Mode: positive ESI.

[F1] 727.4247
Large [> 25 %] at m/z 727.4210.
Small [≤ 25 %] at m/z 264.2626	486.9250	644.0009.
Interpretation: Tentative composition C37H60N4NaO9+. Another ion of the same compound would help confirm this. RT 6.3 min.

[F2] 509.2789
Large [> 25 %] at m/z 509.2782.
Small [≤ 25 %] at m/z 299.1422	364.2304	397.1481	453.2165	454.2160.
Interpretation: Tentatively CC(C)(C)c1cc2c(c(C(C)(C)C)c1)OP(=O)(O)Oc1c(cc(C(C)(C)C)cc1C(C)(C)C)C2 (C29H43O4P, [M+Na]+). Another ion of the same compound would help confirm this. Estimated probability 0.52. RT 7.1 min.
Peak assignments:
- m/z 509.2782 precursor
- m/z 453.2165 C25H35NaO4P+ loss of C4H8

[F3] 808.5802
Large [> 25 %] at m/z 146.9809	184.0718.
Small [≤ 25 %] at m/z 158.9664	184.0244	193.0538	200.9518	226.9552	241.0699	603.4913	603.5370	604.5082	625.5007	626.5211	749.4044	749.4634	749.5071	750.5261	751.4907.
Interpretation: Ion C46H83NO8P+, likely [M+H]+ of C46H82NO8P; structure open. Likely class: Glycerophospholipids. A better scan would help confirm this. Estimated probability 0.74. RT 7.3 min.
Peak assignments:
- m/z 749.5071 C43H74O8P+ loss of C3H9N
- m/z 626.5211 C37H73NO4P+
- m/z 603.5370 C39H71O4+
- m/z 603.4913 C38H68O3P+
- m/z 184.0718 C5H15NO4P+
- m/z 184.0244 C7H6NO5+

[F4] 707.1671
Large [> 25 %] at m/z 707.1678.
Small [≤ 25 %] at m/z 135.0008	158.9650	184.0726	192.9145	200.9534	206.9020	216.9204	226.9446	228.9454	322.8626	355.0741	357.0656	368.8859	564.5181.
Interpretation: Likely siloxane background ion. A better scan would help confirm this. Estimated probability 0.93. RT 8.6 min.

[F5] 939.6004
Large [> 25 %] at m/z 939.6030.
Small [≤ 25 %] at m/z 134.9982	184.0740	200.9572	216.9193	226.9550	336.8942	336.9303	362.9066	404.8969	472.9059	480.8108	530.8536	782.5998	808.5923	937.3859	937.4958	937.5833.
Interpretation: Tentative composition C51H88O13P+. A better scan would help confirm this. RT 8.7 min.

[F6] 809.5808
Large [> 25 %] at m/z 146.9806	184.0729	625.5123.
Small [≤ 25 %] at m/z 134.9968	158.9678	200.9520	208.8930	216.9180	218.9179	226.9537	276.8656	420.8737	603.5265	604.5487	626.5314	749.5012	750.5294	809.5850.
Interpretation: Tentative composition C46H83NO8P+. The selected precursor is its M+1 isotope peak. RT 8.9 min.

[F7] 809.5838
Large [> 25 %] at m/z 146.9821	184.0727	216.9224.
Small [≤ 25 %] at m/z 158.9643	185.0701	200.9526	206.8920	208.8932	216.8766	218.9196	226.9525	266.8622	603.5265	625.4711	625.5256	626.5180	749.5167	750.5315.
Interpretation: Ion C45H82N2O8P+, likely [M+NH4]+ of C45H78NO8P; structure open. A better scan would help confirm this. Estimated probability 0.71. RT 9.0 min.
Peak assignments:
- m/z 185.0701 C11H9N2O+
- m/z 184.0727 C5H15NO4P+

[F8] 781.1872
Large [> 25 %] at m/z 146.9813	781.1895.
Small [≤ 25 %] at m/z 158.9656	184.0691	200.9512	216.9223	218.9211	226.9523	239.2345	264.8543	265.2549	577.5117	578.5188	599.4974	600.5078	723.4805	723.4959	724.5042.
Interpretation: Likely siloxane background ion. A better scan would help confirm this. Estimated probability 0.93. RT 9.0 min.

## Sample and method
Source given for the study: animalia
Acquired on: maXis
Preparation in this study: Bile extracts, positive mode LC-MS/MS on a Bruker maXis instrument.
Method: positive mode LC-MS/MS, maXis
Material: bile
Study: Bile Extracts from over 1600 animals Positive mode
